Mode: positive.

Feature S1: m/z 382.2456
**intense** 86.096 [C5H12N+] 110.071 [C5H8N3+] 223.155 [C11H19N4O+] 251.150 [C12H19N4O2+]
**moderate** 70.065 [C4H8N+] 72.081 [C4H10N+] 84.081 [C5H10N+] 129.102 [C6H13N2O+] 138.066 [C6H8N3O+] 156.077 [C6H10N3O2+] 178.134 [C10H16N3+]
**faint** 120.081 [C8H10N+] 269.162 285.120
ID: Tentatively CCC(C)C(NC(=O)C(Cc1cnc[nH]1)NC(=O)C(N)CC(C)C)C(=O)O or a related isomer (C18H31N5O4, [M+H]+). Class: Polypeptides. tR 2.9 min.

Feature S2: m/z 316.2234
**intense** 86.097 [C5H12N+] 157.134 [C8H17N2O+]
**moderate** 70.065 [C4H8N+] 72.081 [C4H10N+] 84.081 [C5H10N+] 110.071 [C5H8N3+] 120.081 [C8H10N+] 129.102 [C6H13N2O+] 132.102 [C6H14NO2+] 185.129 [C9H17N2O2+] 203.139 [C9H19N2O3+]
**faint** 69.070 [C5H9+] 84.045 130.086
ID: Tentatively Ala-Leu-Ile, CCC(C)C(NC(=O)C(CC(C)C)NC(=O)C(C)N)C(=O)O or a related isomer (C15H29N3O4, [M+H]+). tR 2.7 min.

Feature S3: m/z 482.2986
**intense** 70.065 [C4H8N+] 211.144 [C11H19N2O2+]
**moderate** 72.081 [C4H10N+] 84.081 [C5H10N+] 86.097 [C5H12N+] 110.071 [C5H8N3+] 112.087 [C5H10N3+] 116.070 [C5H10NO2+] 169.133 [C9H17N2O+] 173.093 [C7H13N2O3+] 183.149 [C10H19N2O+] 197.128 [C10H17N2O2+] 229.155 [C11H21N2O3+] 310.212 [C16H28N3O3+]
ID: Best ion formula, uncertain: C23H40N5O6+. A better scan would help confirm this. tR 2.7 min.

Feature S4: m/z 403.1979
**intense** 70.065 [C4H8N+] 86.097 [C5H12N+] 159.092 [C10H11N2+] 170.060 [C11H8NO+] 187.144 [C9H19N2O2+] 217.118 [C9H17N2O4+]
**moderate** 130.065 [C9H8N+] 189.123 [C8H17N2O3+] 215.139 [C10H19N2O3+] 239.119 [C15H15N2O+] 256.144 [C15H18N3O+] 284.140 [C16H18N3O2+] 386.171 [C20H24N3O5+ (loss of NH3)] 403.197 [C20H27N4O5+ (precursor)]
ID: Tentatively CC(O)C(NC(=O)C1CCCN1C(=O)C(N)Cc1c[nH]c2ccccc12)C(=O)O or a related isomer (C20H26N4O5, [M+H]+). Class: Carboxylic acids and derivatives. tR 2.5 min.
Ranked candidates for C20H26N4O5 [M+H]+: 65% CC(O)C(NC(=O)C1CCCN1C(=O)C(N)Cc1c[nH]c2ccccc12)C(=O)O; 35% none of these

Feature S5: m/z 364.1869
**intense** 70.065 [C4H8N+] 263.139 [C14H19N2O3+]
**moderate** 74.060 [C3H8NO+] 120.081 [C8H10N+] 138.052 153.102 [C8H13N2O+] 166.086 [C9H12NO2+] 171.113 [C8H15N2O2+] 199.107 [C9H15N2O3+] 217.118 [C9H17N2O4+] 267.168 364.186 [C18H26N3O5+ (precursor)]
**faint** 86.096 127.087
ID: Likely Thr-Pro-Phe, CC(O)C(N)C(=O)N1CCCC1C(=O)NC(Cc1ccccc1)C(=O)O or a close isomer (C18H25N3O5, [M+H]+). Class: Polypeptides. tR 2.4 min.
Ranked candidates for C18H25N3O5 [M+H]+: 73% Thr-Pro-Phe, CC(O)C(N)C(=O)N1CCCC1C(=O)NC(Cc1ccccc1)C(=O)O; 27% none of these

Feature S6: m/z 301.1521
**intense** 70.065 [C4H8N+] 84.081 [C5H10N+] 86.096 [C5H12N+] 188.068 [C9H11NNaO2+] 301.153 [C15H22N2NaO3+ (precursor)]
**moderate** 72.081 [C4H10N+] 110.071 120.081 [C8H10N+] 127.087 [C6H11N2O+] 129.102 [C6H13N2O+] 130.086 [C6H12NO2+] 142.122 [C8H16NO+] 154.084 [C6H13NNaO2+] 155.081 [C7H11N2O2+]
ID: Likely formula C15H22N2O3 ([M+Na]+, ion C15H22N2NaO3+). Class: Carboxylic acids and derivatives. tR 2.5 min.
Ranked candidates for C15H22N2O3 [M+Na]+: 6% H-Leu-Phe-OH, CC(C)CC(N)C(=O)NC(Cc1ccccc1)C(=O)O; 5% H-Ile-Phe, CCC(C)C(N)C(=O)NC(Cc1ccccc1)C(=O)O; 5% Phenylalanylisoleucine, CCC(C)C(NC(=O)C(N)Cc1ccccc1)C(=O)O; 3% H-Phe-Leu-OH, CC(C)CC(NC(=O)C(N)Cc1ccccc1)C(=O)O; 81% none of these

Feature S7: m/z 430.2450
**intense** 70.065 [C4H8N+] 84.081 [C5H10N+] 86.097 [C5H12N+] 129.102 [C6H13N2O+] 302.150 [C16H20N3O3+] 430.244 [C22H32N5O4+ (precursor)]
**moderate** 72.081 [C4H10N+] 110.071 [C5H8N3+] 143.118 [C7H15N2O+] 188.070 [C11H10NO2+] 205.097 [C11H13N2O2+] 209.128 [C11H17N2O2+] 226.155 [C11H20N3O2+] 412.233
ID: Likely NCCCCC(N)C(=O)N1CCCC1C(=O)NC(Cc1c[nH]c2ccccc12)C(=O)O or a close isomer (C22H31N5O4, [M+H]+). Class: Carboxylic acids and derivatives. tR 2.8 min.
Ranked candidates for C22H31N5O4 [M+H]+: 73% NCCCCC(N)C(=O)N1CCCC1C(=O)NC(Cc1c[nH]c2ccccc12)C(=O)O; 27% none of these

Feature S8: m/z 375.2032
**intense** 70.065 [C4H8N+] 86.097 [C5H12N+] 130.065 [C9H8N+] 159.092 [C10H11N2+] 170.060 [C11H8NO+] 255.149 [C16H19N2O+] 272.176 [C16H22N3O+]
**moderate** 84.081 [C5H10N+] 129.102 [C6H13N2O+] 132.081 [C9H10N+] 141.103 [C7H13N2O+] 187.087 [C11H11N2O+] 200.143 [C14H18N+] 227.153 [C15H19N2+]
ID: Tentatively CCC(C)C(NC(=O)C(N)Cc1c[nH]c2ccccc12)C(=O)NCC(=O)O or a related isomer (C19H26N4O4, [M+H]+). tR 2.6 min.

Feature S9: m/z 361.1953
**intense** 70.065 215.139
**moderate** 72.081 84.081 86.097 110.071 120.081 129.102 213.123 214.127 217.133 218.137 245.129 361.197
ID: Best ion formula, uncertain: C19H26N3O4+. The selected precursor is its M+1 isotope peak. tR 2.7 min.

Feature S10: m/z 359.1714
**intense** 86.097 [C5H12N+] 143.118 [C7H15N2O+]
**moderate** 70.065 [C4H8N+] 84.081 [C5H10N+] 127.087 [C6H11N2O+] 129.102 [C6H13N2O+] 132.102 [C6H14NO2+] 155.081 [C7H11N2O2+] 171.113 [C8H15N2O2+] 189.123 [C8H17N2O3+] 246.145
**faint** 72.081 75.056 228.134 [C10H18N3O3+]
ID: Likely NCC(=O)N1CCCC1C(=O)NC(Cc1c[nH]c2ccccc12)C(=O)O or a close isomer (C18H22N4O4, [M+H]+). tR 2.5 min.
Ranked candidates for C18H22N4O4 [M+H]+: 72% NCC(=O)N1CCCC1C(=O)NC(Cc1c[nH]c2ccccc12)C(=O)O; 28% none of these

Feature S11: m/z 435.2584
**intense** 70.065 [C4H8N+] 322.173 435.258 [C22H35N4O5+ (precursor)]
**moderate** 72.081 [C4H10N+] 84.081 [C5H10N+] 86.096 [C5H12N+] 110.071 [C5H8N3+] 120.081 [C8H10N+] 129.103 [C6H13N2O+] 138.052 225.121
**faint** 185.164 [C10H21N2O+] 233.165 [C14H21N2O+] 251.137
ID: Best ion formula, uncertain: C22H35N4O5+. A better scan would help confirm this. tR 2.9 min.

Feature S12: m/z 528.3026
**intense** 70.065 [C4H8N+] 86.096 [C5H12N+] 181.097 [C9H13N2O2+] 302.135 [C12H20N3O6+]
**moderate** 116.071 [C5H10NO2+] 129.102 [C6H13N2O+] 155.081 [C7H11N2O2+] 171.113 [C8H15N2O2+] 199.107 [C9H15N2O3+] 264.134 [C13H18N3O3+] 282.145 [C13H20N3O4+] 300.153 385.244 [C18H33N4O5+] 395.228 [C19H31N4O5+]
ID: Best ion formula, uncertain: C24H42N5O8+. tR 2.4 min.

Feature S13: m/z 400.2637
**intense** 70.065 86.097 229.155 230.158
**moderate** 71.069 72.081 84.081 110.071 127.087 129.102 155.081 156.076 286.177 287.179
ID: Fragments with one fitting formula: 156.076 C6H10N3O2+, 155.081 C7H11N2O2+, 129.102 C6H13N2O+, 127.087 C6H11N2O+, 110.071 C5H8N3+, 86.097 C5H12N+, 84.081 C5H10N+, 72.081 C4H10N+, 70.065 C4H8N+. No formula scored well. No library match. tR 2.9 min.

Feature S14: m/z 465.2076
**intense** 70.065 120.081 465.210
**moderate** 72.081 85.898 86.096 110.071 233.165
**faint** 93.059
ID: Formula candidates: C19H33N2O11+ (78% of fragment height). Top candidate: [M+H]+ of C19H32N2O11. If C19H33N2O11+: assigned ions: 233.165 C14H21N2O+, 120.081 C8H10N+, 86.096 C5H12N+, 72.081 C4H10N+, 70.065 C4H8N+. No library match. tR 2.4 min.

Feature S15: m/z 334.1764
**intense** 70.065 [C4H8N+] 187.108 [C8H15N2O3+]
**moderate** 86.096 [C5H12N+] 120.081 [C8H10N+] 141.102 [C7H13N2O+] 169.097 [C8H13N2O2+] 175.087 [C10H11N2O+] 217.134 [C13H17N2O+] 221.091 [C11H13N2O3+] 263.139 [C14H19N2O3+ (loss of C3H5NO)] 334.175 [C17H24N3O4+ (precursor)]
**faint** 72.081 [C4H10N+] 245.128 249.162
ID: Tentatively Ala-Phe-Pro, CC(N)C(=O)NC(Cc1ccccc1)C(=O)N1CCCC1C(=O)O or a related isomer (C17H23N3O4, [M+H]+). tR 2.3 min.
Ranked candidates for C17H23N3O4 [M+H]+: 26% Ala-Phe-Pro, CC(N)C(=O)NC(Cc1ccccc1)C(=O)N1CCCC1C(=O)O; 22% Ala-Pro-Phe, CC(N)C(=O)N1CCCC1C(=O)NC(Cc1ccccc1)C(=O)O; 52% none of these

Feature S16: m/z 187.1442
**intense** 70.065 [C4H8N+] 84.081 [C5H10N+] 86.097 [C5H12N+] 101.071 [C4H9N2O+ (loss of C5H10O)] 142.123 [C8H16NO+ (loss of CH3NO)]
**moderate** 56.050 [C3H6N+] 58.066 [C3H8N+] 69.070 [C5H9+] 72.081 [C4H10N+] 74.060 [C3H8NO+] 84.044 [C4H6NO+] 85.084 143.118 [C7H15N2O+ (loss of C2H4O)] 187.144 [C9H19N2O2+ (precursor)]
ID: Best ion formula, uncertain: C9H19N2O2+. tR 2.6 min.

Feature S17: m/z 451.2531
**intense** 136.076 [C8H10NO+] 241.080 [C8H14N2NaO5+] 338.132 [C13H21N3NaO6+]
**moderate** 70.065 [C4H8N+] 72.081 [C4H10N+] 86.097 [C5H12N+] 138.052 [C5H9NNaO2+] 197.090 [C7H14N2NaO3+] 249.159 [C14H21N2O2+] 277.154 [C15H21N2O3+] 294.143 [C12H21N3NaO4+] 320.119 338.169 [C14H25N3NaO5+] 407.225
ID: Likely formula C20H36N4O6 ([M+Na]+, ion C20H36N4NaO6+). A better scan would help confirm this. tR 2.6 min.
Ranked candidates for C20H36N4O6 [M+Na]+: 5% CCC(C)C(NC(=O)C1CCCN1C(=O)C(NC(=O)C(N)C(C)O)C(C)C)C(=O)O (in silico); 5% CC(C)CC(NC(=O)C1CCCN1C(=O)C(NC(=O)C(N)C(C)O)C(C)C)C(=O)O (in silico); 90% none of these

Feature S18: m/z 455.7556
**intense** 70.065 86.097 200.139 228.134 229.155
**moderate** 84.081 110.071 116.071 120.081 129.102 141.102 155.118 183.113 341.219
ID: Fragments with one fitting formula: 155.118 C8H15N2O+, 141.102 C7H13N2O+, 129.102 C6H13N2O+, 120.081 C8H10N+, 116.071 C5H10NO2+, 110.071 C5H8N3+, 86.097 C5H12N+, 84.081 C5H10N+, 70.065 C4H8N+. No formula scored well. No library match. tR 2.9 min.

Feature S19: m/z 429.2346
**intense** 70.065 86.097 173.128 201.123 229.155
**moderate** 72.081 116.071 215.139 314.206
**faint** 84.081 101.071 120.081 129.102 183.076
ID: Fragments with one fitting formula: 173.128 C8H17N2O2+, 116.071 C5H10NO2+, 86.097 C5H12N+, 72.081 C4H10N+, 70.065 C4H8N+. Formula candidates: C19H33N4O7+ (98% of fragment height). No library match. tR 2.6 min.

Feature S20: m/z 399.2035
**intense** 70.065 [C4H8N+] 86.096 [C5H12N+] 229.155 [C11H21N2O3+]
**moderate** 72.081 [C4H10N+] 84.081 [C5H10N+] 110.071 [C5H8N3+] 116.071 [C5H10NO2+] 129.102 [C6H13N2O+] 130.065 [C9H8N+] 143.118 [C7H15N2O+] 159.092 [C10H11N2+] 170.060 [C11H8NO+] 213.123 [C10H17N2O3+] 239.118 [C15H15N2O+]
ID: Tentatively NC(Cc1c[nH]c2ccccc12)C(=O)N1CCCC1C(=O)N1CCCC1C(=O)O or a related isomer (C21H26N4O4, [M+H]+). A better scan would help confirm this. tR 3.0 min.
Ranked candidates for C21H26N4O4 [M+H]+: 62% NC(Cc1c[nH]c2ccccc12)C(=O)N1CCCC1C(=O)N1CCCC1C(=O)O; 38% none of these

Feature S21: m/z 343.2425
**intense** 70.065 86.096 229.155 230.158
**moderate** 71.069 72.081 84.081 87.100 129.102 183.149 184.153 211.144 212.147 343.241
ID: Fragments with one fitting formula: 129.102 C6H13N2O+, 86.096 C5H12N+, 84.081 C5H10N+, 72.081 C4H10N+, 70.065 C4H8N+. No formula scored well. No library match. tR 2.7 min.

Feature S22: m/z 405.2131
**intense** 70.065 [C4H8N+] 86.097 [C5H12N+] 130.065 [C9H8N+] 159.092 [C10H11N2+] 170.060 [C11H8NO+] 187.086 [C11H11N2O+] 241.134 [C15H17N2O+] 258.160 [C15H20N3O+] 272.176 [C16H22N3O+]
**moderate** 72.081 [C4H10N+] 186.127 [C13H16N+] 213.139 [C14H17N2+] 286.155 [C16H20N3O2+] 405.219
ID: Tentatively CC(C)C(NC(=O)C(N)Cc1c[nH]c2ccccc12)C(=O)NC(C(=O)O)C(C)O or a related isomer (C20H28N4O5, [M+H]+). tR 2.4 min.
Ranked candidates for C20H28N4O5 [M+H]+: 14% CC(C)C(NC(=O)C(N)Cc1c[nH]c2ccccc12)C(=O)NC(C(=O)O)C(C)O; 86% none of these

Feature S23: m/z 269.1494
**intense** 61.040 70.029 [C3H4NO+] 84.044 [C4H6NO+] 85.040 [C3H5N2O+] 95.086 [C7H11+] 102.055 [C4H8NO2+] 110.071 113.035 [C4H5N2O2+] 156.077 269.149 [C13H21N2O4+ (precursor)]
**moderate** 67.055 [C5H7+] 71.013 [C3H3O2+] 79.054 [C6H7+] 93.070 [C7H9+]
ID: Best ion formula, uncertain: C13H21N2O4+. The call may need more than this one scan. tR 2.4 min.
Ranked candidates for C13H20N2O4 [M+H]+: 11% CC(=O)NCCCNCC(O)c1ccc(O)c(O)c1; 89% none of these

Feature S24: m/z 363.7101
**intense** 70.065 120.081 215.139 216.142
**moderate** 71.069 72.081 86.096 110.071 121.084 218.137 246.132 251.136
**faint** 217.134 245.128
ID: Fragments with one fitting formula: 120.081 C8H10N+, 110.071 C5H8N3+, 86.096 C5H12N+, 72.081 C4H10N+, 70.065 C4H8N+. No formula scored well. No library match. tR 2.8 min.

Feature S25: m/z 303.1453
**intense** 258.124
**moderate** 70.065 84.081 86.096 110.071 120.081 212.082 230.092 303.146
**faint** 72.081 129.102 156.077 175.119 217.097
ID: Mass differences fit CH3NO to 258.124. Formula candidates: C15H19N4O3+ (100% of fragment height). Top candidate: [M+H]+ of C15H18N4O3. If C15H19N4O3+: fragments: 258.124 C14H16N3O2+, 230.092 C12H12N3O2+, 212.082 C12H10N3O+, 129.102 C6H13N2O+, 120.081 C8H10N+, 110.071 C5H8N3+, 86.096 C5H12N+, 84.081 C5H10N+, 70.065 C4H8N+. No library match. tR 2.9 min.

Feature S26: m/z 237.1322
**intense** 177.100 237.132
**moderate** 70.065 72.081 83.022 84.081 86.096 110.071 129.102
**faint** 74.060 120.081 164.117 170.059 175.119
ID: Fragments with one fitting formula: 129.102 C6H13N2O+, 110.071 C5H8N3+, 86.096 C5H12N+, 84.081 C5H10N+, 74.060 C3H8NO+, 72.081 C4H10N+, 70.065 C4H8N+. No formula scored well. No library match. tR 2.7 min.

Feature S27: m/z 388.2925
**intense** 84.081 [C5H10N+] 129.102 [C6H13N2O+] 388.293 [C18H38N5O4+ (precursor)]
**moderate** 70.065 [C4H8N+] 86.096 [C5H12N+] 130.086 [C6H12NO2+] 147.113 [C6H15N2O2+] 157.097 [C7H13N2O2+] 197.165 [C11H21N2O+] 242.186 [C12H24N3O2+] 260.197 [C12H26N3O3+]
**faint** 72.081 [C4H10N+] 101.107 [C5H13N2+] 370.281 [C18H36N5O3+ (loss of H2O)]
ID: Likely formula C18H37N5O4 ([M+H]+, ion C18H38N5O4+). tR 2.5 min.
Ranked candidates for C18H37N5O4 [M+H]+: 13% lysylleucyllysine, CC(C)CC(NC(=O)C(N)CCCCN)C(=O)NC(CCCCN)C(=O)O; 4% leucyllysyllysine, CC(C)CC(N)C(=O)NC(CCCCN)C(=O)NC(CCCCN)C(=O)O; 4% lysylisoleucyllysine, CCC(C)C(NC(=O)C(N)CCCCN)C(=O)NC(CCCCN)C(=O)O; 79% none of these

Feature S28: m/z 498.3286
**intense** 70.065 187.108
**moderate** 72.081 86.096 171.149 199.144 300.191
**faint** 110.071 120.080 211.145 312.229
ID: Fragments with one fitting formula: 171.149 C9H19N2O+, 86.096 C5H12N+, 72.081 C4H10N+, 70.065 C4H8N+. Formula candidates: C24H44N5O6+ (88% of fragment height). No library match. tR 2.7 min.

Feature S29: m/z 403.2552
**intense** 70.065 [C4H8N+] 86.096 [C5H12N+] 159.092 [C10H11N2+] 170.060 [C11H8NO+] 217.118 [C9H17N2O4+]
**moderate** 130.065 [C9H8N+] 143.118 [C7H15N2O+] 171.113 [C8H15N2O2+] 187.144 [C9H19N2O2+] 189.123 [C8H17N2O3+] 215.139 [C10H19N2O3+] 233.150 [C10H21N2O4+] 239.118 386.170
ID: Best ion formula, uncertain: C18H35N4O6+. tR 2.5 min.

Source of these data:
Source given for the study: environmental samples
MS platform: Q Exactive
Run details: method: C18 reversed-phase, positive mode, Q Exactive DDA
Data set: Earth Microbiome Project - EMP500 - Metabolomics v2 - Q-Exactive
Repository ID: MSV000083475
